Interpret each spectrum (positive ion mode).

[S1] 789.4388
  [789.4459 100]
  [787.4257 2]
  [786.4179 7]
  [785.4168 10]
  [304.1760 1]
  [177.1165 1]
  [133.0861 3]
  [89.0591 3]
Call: Tentative composition C41H66NaO13+. Eluted at 3.8 min.

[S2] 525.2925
  [525.2892 11] C22H46NaO12+ (precursor)
  [481.2622 15]
  [437.2368 13]
  [393.2108 8] C16H34NaO9+
  [349.1808 7] C14H30NaO8+
  [331.1756 5] C14H28NaO7+
  [305.1567 5] C12H26NaO7+
  [239.1482 7] C10H23O6+ from *OCCOCCOCCOCCOCCO
  [180.1017 5]
  [177.1108 23] C8H17O4+ from *CCOCCOCCOCCO
  [155.0691 5]
  [137.0579 5]
  [133.0854 76] C6H13O3+ from *CCOCCOCCO
  [131.0702 7] C6H11O3+
  [124.0790 5]
  [113.0590 7]
  [111.0438 7] C6H7O2+
  [99.0441 6] C5H7O2+
  [95.0489 5] C6H7O+
  [90.0628 6]
  [89.0592 100] C4H9O2+ from *CCOCCO
  [87.0437 16] C4H7O2+
Call: Likely undecaethylene glycol, OCCOCCOCCOCCOCCOCCOCCOCCOCCOCCOCCO (C22H46O12, [M+Na]+). Likely class: Organooxygen compounds. Estimated probability 0.85. Eluted at 4.2 min.
Possible structures for C22H46O12 [M+Na]+ (probability): undecaethylene glycol, OCCOCCOCCOCCOCCOCCOCCOCCOCCOCCOCCO (0.85); not listed (0.15)

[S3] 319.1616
  [194.0795 35] C10H12NO3+
  [177.0761 4]
  [176.0714 15] C10H10NO2+
  [167.0902 5]
  [166.0859 53] C9H12NO2+
  [149.0805 18]
  [148.0749 100] C9H10NO+
  [136.0739 9] C8H10NO+
  [135.0673 13]
  [134.0590 40] C8H8NO+
  [132.0804 7] C9H10N+
  [124.0745 7] C7H10NO+
  [120.0797 7] C8H10N+
  [107.0702 10]
  [106.0643 25] C7H8N+
  [103.0522 4] C8H7+
Call: Ion C17H23N2O4+, likely [M+H]+ of C17H22N2O4; structure open. Estimated probability 0.86. Eluted at 4.2 min.

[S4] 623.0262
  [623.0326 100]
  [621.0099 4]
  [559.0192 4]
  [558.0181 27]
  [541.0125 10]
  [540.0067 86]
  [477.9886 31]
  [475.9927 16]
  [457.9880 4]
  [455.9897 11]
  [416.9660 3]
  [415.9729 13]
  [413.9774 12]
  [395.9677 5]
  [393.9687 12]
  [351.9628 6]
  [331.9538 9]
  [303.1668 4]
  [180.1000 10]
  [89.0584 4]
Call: Reads as inorganic or metal-containing ion. Estimated probability 0.80. Eluted at 4.3 min.

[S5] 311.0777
  [311.0790 4] C12H15N4O4S+ (precursor)
  [245.1007 6] C12H13N4O2+ loss of H2O2S
  [230.0802 6]
  [218.0226 9] C6H8N3O4S+ from *S(=O)(=O)Nc1cc(OC)nc(OC)n1
  [173.0570 13] C6H9N2O4+
  [156.0762 100] C6H10N3O2+ from *Nc1cc(OC)nc(OC)n1
  [156.0106 21] C6H6NO2S+ from *S(=O)(=O)c1ccc(N)cc1
  [155.0670 8]
  [154.0612 11] C6H8N3O2+ from *Nc1cc(OC)nc(OC)n1
  [141.0522 11]
  [127.0497 5] C5H7N2O2+
  [126.0655 4] C5H8N3O+
  [125.0570 6] C2H9N2O4+
  [109.0456 6]
  [108.0437 62] C6H6NO+
  [92.0488 52] C6H6N+ from *c1ccc(N)cc1
  [65.0379 5] C5H5+
Call: Likely Sulfadimethoxine, COc1cc(NS(=O)(=O)c2ccc(N)cc2)nc(OC)n1 (C12H14N4O4S, [M+H]+). Estimated probability 0.77. Eluted at 4.3 min.
Possible structures for C12H14N4O4S [M+H]+ (probability): Sulfadimethoxine, COc1cc(NS(=O)(=O)c2ccc(N)cc2)nc(OC)n1 (0.77); sulphamoprine, COc1cc(OC)nc(NS(=O)(=O)c2ccc(N)cc2)n1 (0.09); Sulfadoxine, COc1ncnc(NS(=O)(=O)c2ccc(N)cc2)c1OC (0.05); not listed (0.09)

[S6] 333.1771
  [321.0927 13]
  [302.1600 57]
  [301.1529 23] C17H21N2O3+ loss of CH4O
  [287.1390 23] C16H19N2O3+ loss of C2H6O
  [260.1488 16]
  [258.1650 12]
  [257.1634 74] C16H21N2O+ loss of C2H4O3
  [246.1296 13]
  [245.1285 100] C14H17N2O2+ loss of C4H8O2
  [244.1516 13]
  [243.1487 94] C15H19N2O+ loss of C3H6O3
  [242.1393 20] C12H20NO4+ loss of C6H5N
  [241.1343 20] C15H17N2O+ loss of C3H8O3
  [228.1243 31] C11H18NO4+
  [227.1178 41] C14H15N2O+
  [217.1322 29] C13H17N2O+
  [213.1010 31] C13H13N2O+
  [126.0911 21] C7H12NO+
  [125.0835 29]
  [124.0742 31] C7H10NO+
  [120.0796 17] C8H10N+
  [110.0594 42] C6H8NO+
Call: Ion C18H25N2O4+, likely [M+H]+ of C18H24N2O4; structure open. Estimated probability 0.88. Eluted at 4.4 min.

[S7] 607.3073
  [482.2349 5] C31H32NO4+
  [357.1783 5]
  [304.1725 10]
  [303.1697 51] C17H23N2O3+
  [301.1517 6]
  [287.1366 4]
  [182.0837 4]
  [181.1053 14]
  [180.1010 100] C10H14NO2+
Call: Ion C33H43N4O7+, likely [M+H]+ of C33H42N4O7; structure open. Likely class: Tetrapyrroles and derivatives. Estimated probability 0.88. Eluted at 4.6 min.

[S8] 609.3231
  [484.2404 8] C26H34N3O6+
  [317.1477 5]
  [304.1716 9]
  [303.1694 57]
  [182.0797 5]
  [181.1047 11]
  [180.1013 100] C10H14NO2+
  [124.0750 11] C7H10NO+
Call: Ion C33H45N4O7+, likely [M+H]+ of C33H44N4O7; structure open. Likely class: Tetrapyrroles and derivatives. Estimated probability 0.87. Eluted at 4.7 min.
Possible structures for C33H44N4O7 [M+H]+ (probability): CCC1=C(C)C(Cc2[nH]c(Cc3[nH]c(CC4NC(=O)C(C)=C4CCO)c(C)c3CCC(=O)O)c(CCC(=O)O)c2C)NC1=O (0.30); CC=C1C(=O)NC(Cc2[nH]c(Cc3[nH]c(=CC4NC(=O)C(C)C4CC)c(=CO)c3CCC(=O)O)c(CCC(=O)O)c2C)C1C (0.04); CCC1C(=O)NC(Cc2[nH]c(Cc3[nH]c(C=C4NC(=O)C(C)C4CC)c(C)c3CCC(=O)O)c(CCC(=O)O)c2C)C1=CO (0.04); not listed (0.62)

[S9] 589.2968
  [589.3043 14] C33H41N4O6+ (precursor)
  [467.2372 9]
  [466.2310 43] C26H32N3O5+
  [465.2243 100] C28H33O6+
  [464.2168 95]
  [463.2095 7] C28H31O6+
  [462.2025 7]
  [447.2142 9] C28H31O5+
  [422.2377 8]
  [421.2364 24]
  [407.2109 5]
  [406.2097 24] C24H28N3O3+
  [405.2031 5]
  [393.2002 8]
  [392.1951 12] C23H26N3O3+
  [349.2098 6]
  [348.2084 19] C22H26N3O+
  [346.1880 9]
  [344.1700 12]
  [343.1638 45]
  [333.1842 7]
  [299.1424 10] C22H19O+
Call: Ion C33H41N4O6+, likely [M+H]+ of C33H40N4O6; structure open. Estimated probability 0.86. Eluted at 4.8 min.
Possible structures for C33H40N4O6 [M+H]+ (probability): CC=C1C(=CC2=NC(=Cc3[nH]c(CC4NC(=O)C(CC)=C4C)c(C)c3CCC(=O)O)C(CCC(=O)O)=C2C)NC(=O)C1C (in silico) (0.13); not listed (0.87)

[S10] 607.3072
  [482.2265 8]
  [357.1426 5]
  [305.1475 11]
  [304.1730 6]
  [303.1689 22]
  [301.1532 6]
  [292.1719 6]
  [291.1695 28]
  [287.1384 11] C16H19N2O3+
  [273.1580 19]
  [181.1050 7]
  [180.1010 65] C10H14NO2+
  [167.0881 10]
  [166.0859 100] C9H12NO2+
  [148.0745 28] C9H10NO+
  [124.0741 5]
Call: Ion C33H43N4O7+, likely [M+H]+ of C33H42N4O7; structure open. Estimated probability 0.70. Eluted at 5.0 min.

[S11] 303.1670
  [244.1515 16]
  [243.1484 100] C15H19N2O+ loss of C2H4O2
  [230.1387 18]
  [229.1330 24] C14H17N2O+ loss of C3H6O2
  [228.1246 21]
  [227.1170 13] C14H15N2O+ loss of C3H8O2
  [226.1222 13] C15H16NO+ loss of C2H7NO2
  [215.1529 11] C14H19N2+ loss of C3H4O3
  [215.1172 42] C13H15N2O+ loss of C4H8O2
  [214.1087 16]
  [213.1027 23] C13H13N2O+ loss of C4H10O2
  [201.1024 7] C12H13N2O+
  [200.0940 11]
  [199.1333 7] C11H19O3+
  [199.0863 7] C12H11N2O+
  [198.1259 10] C14H16N+
  [180.1013 10] C10H14NO2+
  [166.0847 11] C9H12NO2+
  [148.0750 13] C9H10NO+
  [124.0751 20] C7H10NO+
  [120.0794 10] C8H10N+
  [108.0801 8] C7H10N+
Call: Tentatively CCC1=C(C)C(=O)NC1=Cc1[nH]c(C)c(CCC(=O)O)c1C or a related isomer (C17H22N2O3, [M+H]+). Likely class: Tetrapyrroles and derivatives. Estimated probability 0.51. Eluted at 5.1 min.
Possible structures for C17H22N2O3 [M+H]+ (probability): CCC1=C(C)C(=O)NC1=Cc1[nH]c(C)c(CCC(=O)O)c1C (0.20); CCC1=C(CC)C(=Cc2[nH]cc(CCC(=O)O)c2C)NC1=O (0.04); CCC1=C(C)C(=O)NC1=Cc1cc(C)c(CCCC(=O)O)[nH]1 (0.03); not listed (0.73)

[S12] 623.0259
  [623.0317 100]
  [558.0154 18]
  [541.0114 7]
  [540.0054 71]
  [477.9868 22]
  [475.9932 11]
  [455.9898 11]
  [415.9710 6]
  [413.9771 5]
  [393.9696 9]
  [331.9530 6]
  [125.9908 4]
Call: Reads as inorganic or metal-containing ion. Estimated probability 0.80. Eluted at 5.1 min.

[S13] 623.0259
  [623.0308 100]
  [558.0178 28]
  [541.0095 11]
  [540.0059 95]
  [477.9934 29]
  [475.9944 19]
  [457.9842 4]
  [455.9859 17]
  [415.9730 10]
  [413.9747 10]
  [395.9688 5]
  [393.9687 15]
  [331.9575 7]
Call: Reads as inorganic or metal-containing ion. Estimated probability 0.80. Eluted at 5.6 min.

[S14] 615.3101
  [615.3146 34] C33H44N4NaO6+ (precursor)
  [490.2301 7]
  [326.1547 11]
  [325.1518 49]
  [314.1552 21]
  [313.1519 100]
  [303.1699 5]
  [203.0874 5]
  [202.0832 39]
  [180.1015 9] C10H14NO2+
  [146.0575 5]
Call: [M+Na]+ of C33H44N4O6; best candidate, uncertain: Urobilinogen, CCC1=C(C)C(Cc2[nH]c(Cc3[nH]c(CC4NC(=O)C(C)=C4CC)c(C)c3CCC(=O)O)c(CCC(=O)O)c2C)NC1=O. Likely class: Tetrapyrroles and derivatives. Estimated probability 0.57. Eluted at 5.7 min.
Possible structures for C33H44N4O6 [M+Na]+ (probability): Urobilinogen, CCC1=C(C)C(Cc2[nH]c(Cc3[nH]c(CC4NC(=O)C(C)=C4CC)c(C)c3CCC(=O)O)c(CCC(=O)O)c2C)NC1=O (0.57); CCC1=C(C)C(Cc2[nH]c(Cc3[nH]c(CC4NC(=O)C(CC)=C4C)c(C)c3CCC(=O)O)c(CCC(=O)O)c2C)NC1=O (0.16); not listed (0.27)

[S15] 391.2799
  [355.2625 34] C24H35O2+ loss of 2 H2O
  [337.2519 18] C24H33O+ loss of 3 H2O
  [310.2603 20]
  [309.2572 84] C23H33+ loss of CH6O4
  [227.1794 18] C17H23+
  [215.1793 28] C16H23+
  [213.1631 28] C16H21+
  [201.1627 25] C15H21+
  [199.1475 37] C15H19+
  [185.1322 15] C14H17+
  [161.1315 18] C12H17+
  [159.1161 24] C12H15+
  [149.1319 30] C11H17+
  [147.1163 24] C11H15+
  [145.1008 100] C11H13+
  [133.1006 21] C10H13+
  [121.1007 17] C9H13+
  [119.0848 20] C9H11+
  [109.1009 15] C8H13+
  [107.0850 24] C8H11+
  [105.0697 18] C8H9+
  [95.0847 16] C7H11+
Call: [M+H]+ of C24H38O4; best candidate, uncertain: 12-Ketolithocholic acid, CC(CCC(=O)O)C1CCC2C3CCC4CC(O)CCC4(C)C3CC(=O)C12C. Likely class: Steroids and steroid derivatives. Estimated probability 0.56. Eluted at 5.9 min.
Possible structures for C24H38O4 [M+H]+ (probability): 12-Ketolithocholic acid, CC(CCC(=O)O)C1CCC2C3CCC4CC(O)CCC4(C)C3CC(=O)C12C (0.56); CC(CC(O)C(=O)O)C1CCC2C3CCC4CCCCC4(C)C3CC(=O)C12C (0.05); 7beta-Hydroxy-12-oxo-5beta-cholan-24-oic Acid, CC(CCC(=O)O)C1CCC2C3C(O)CC4CCCCC4(C)C3CC(=O)C12C (0.04); not listed (0.35)

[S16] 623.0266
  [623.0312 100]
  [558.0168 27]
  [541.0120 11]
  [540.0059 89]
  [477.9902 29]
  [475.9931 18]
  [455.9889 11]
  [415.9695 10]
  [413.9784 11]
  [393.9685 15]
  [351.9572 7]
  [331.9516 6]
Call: Reads as inorganic or metal-containing ion. Estimated probability 0.80. Eluted at 6.2 min.

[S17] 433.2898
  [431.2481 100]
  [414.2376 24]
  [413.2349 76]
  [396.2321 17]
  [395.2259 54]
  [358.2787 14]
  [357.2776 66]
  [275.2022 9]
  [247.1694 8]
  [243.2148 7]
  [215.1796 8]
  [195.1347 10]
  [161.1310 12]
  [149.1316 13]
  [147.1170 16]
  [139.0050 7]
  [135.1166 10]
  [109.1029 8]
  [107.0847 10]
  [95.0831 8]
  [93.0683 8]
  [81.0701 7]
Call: Tentative composition C24H42NaO5+. Another ion of the same compound would help confirm this. Some main peaks are unassigned, so the spectrum may be mixed. Eluted at 6.2 min.

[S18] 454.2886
  [335.1832 6]
  [315.2812 6]
  [314.2765 18]
  [313.2728 100] C19H37O3+
  [283.2796 6]
  [282.2802 26] C18H36NO+
  [239.2336 6]
  [221.2259 6] C16H29+
  [207.1404 6]
  [181.0858 6] C10H13O3+
  [179.0669 6]
  [123.1150 7] C9H15+
  [123.0411 8]
  [109.0984 10]
  [98.9828 8] H4O4P+
  [97.0995 6] C7H13+
  [85.0988 7]
  [71.0853 14] C5H11+
Call: Ion C21H45NO7P+, likely [M+H]+ of C21H44NO7P; structure open. A better scan would help confirm this. Estimated probability 0.74. Eluted at 6.6 min.

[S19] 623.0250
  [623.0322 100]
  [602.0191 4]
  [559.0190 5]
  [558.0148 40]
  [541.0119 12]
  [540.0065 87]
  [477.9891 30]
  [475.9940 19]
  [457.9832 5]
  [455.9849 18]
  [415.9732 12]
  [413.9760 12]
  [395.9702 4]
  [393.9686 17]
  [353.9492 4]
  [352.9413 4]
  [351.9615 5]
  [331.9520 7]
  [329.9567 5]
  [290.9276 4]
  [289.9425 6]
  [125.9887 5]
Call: Reads as inorganic or metal-containing ion. Estimated probability 0.80. Eluted at 6.7 min.

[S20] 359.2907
  [359.2927 17] C24H39O2+ (precursor)
  [189.1643 18] C14H21+
  [177.1627 14] C13H21+
  [175.1490 18] C13H19+
  [163.1473 32] C12H19+
  [161.1311 16] C12H17+
  [159.1168 14] C12H15+
  [149.1319 61] C11H17+
  [149.0975 17] C10H13O+
  [147.1167 17] C11H15+
  [135.1165 100] C10H15+
  [133.1001 30] C10H13+
  [123.1169 23] C9H15+
  [121.1007 71] C9H13+
  [109.1004 67] C8H13+
  [107.0844 79] C8H11+
  [105.0685 12] C8H9+
  [95.0851 83] C7H11+
  [93.0690 52] C7H9+
  [91.0537 13] C7H7+
  [81.0698 50] C6H9+
  [79.0537 15] C6H7+
Call: [M+H-H2O]+ of C24H40O3; best candidate, uncertain: Lithocholic acid, CC(CCC(=O)O)C1CCC2C3CCC4CC(O)CCC4(C)C3CCC12C. Likely class: Steroids and steroid derivatives. Estimated probability 0.60. Eluted at 7.3 min.
Possible structures for C24H40O3 [M+H-H2O]+ (probability): Lithocholic acid, CC(CCC(=O)O)C1CCC2C3CCC4CC(O)CCC4(C)C3CCC12C (0.60); CC(CCC(=O)O)C1CCC2C3CCC4CCCC(O)C4(C)C3CCC12C (0.04); 7alpha-Hydroxy-5beta-cholan-24-oic Acid, CC(CCC(=O)O)C1CCC2C3C(O)CC4CCCCC4(C)C3CCC12C (0.03); not listed (0.33)

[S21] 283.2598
  [149.1333 23] C11H17+
  [139.1117 18] C9H15O+
  [135.1159 50] C10H15+
  [121.1009 62] C9H13+
  [111.0794 34] C7H11O+
  [109.1014 30] C8H13+
  [107.0844 72] C8H11+
  [105.0696 12] C8H9+
  [97.1006 27] C7H13+
  [97.0639 61] C6H9O+
  [95.0846 94] C7H11+
  [94.0729 12]
  [93.0696 100] C7H9+
  [91.0537 34] C7H7+
  [85.1021 14] C6H13+
  [83.0852 62] C6H11+
  [83.0492 21] C5H7O+
  [81.0699 83] C6H9+
  [79.0538 62] C6H7+
  [71.0861 18] C5H11+
  [69.0697 91] C5H9+
  [67.0548 56] C5H7+
Call: Tentative composition C18H35O2+. Estimated probability 0.72. Eluted at 7.5 min.

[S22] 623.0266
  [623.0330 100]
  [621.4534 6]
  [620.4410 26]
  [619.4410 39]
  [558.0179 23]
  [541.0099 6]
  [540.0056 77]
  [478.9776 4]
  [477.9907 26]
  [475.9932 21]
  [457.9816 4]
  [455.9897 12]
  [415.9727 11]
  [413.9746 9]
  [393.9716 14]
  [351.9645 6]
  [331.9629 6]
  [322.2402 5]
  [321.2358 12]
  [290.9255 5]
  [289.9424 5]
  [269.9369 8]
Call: Reads as inorganic or metal-containing ion. A better scan would help confirm this. Estimated probability 0.77. Eluted at 7.8 min.

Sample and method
Organism: Homo sapiens
Acquired on: maXis
Preparation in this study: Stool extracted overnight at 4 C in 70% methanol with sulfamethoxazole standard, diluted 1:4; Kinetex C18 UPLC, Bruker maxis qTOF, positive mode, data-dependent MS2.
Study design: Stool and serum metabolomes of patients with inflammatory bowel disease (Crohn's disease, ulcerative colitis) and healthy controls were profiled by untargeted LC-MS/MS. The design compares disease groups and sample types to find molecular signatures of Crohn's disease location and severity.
Sample: material: feces; clinical group: ulcerative colitis
Data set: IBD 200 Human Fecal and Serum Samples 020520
Keywords: human, fecal, IBD
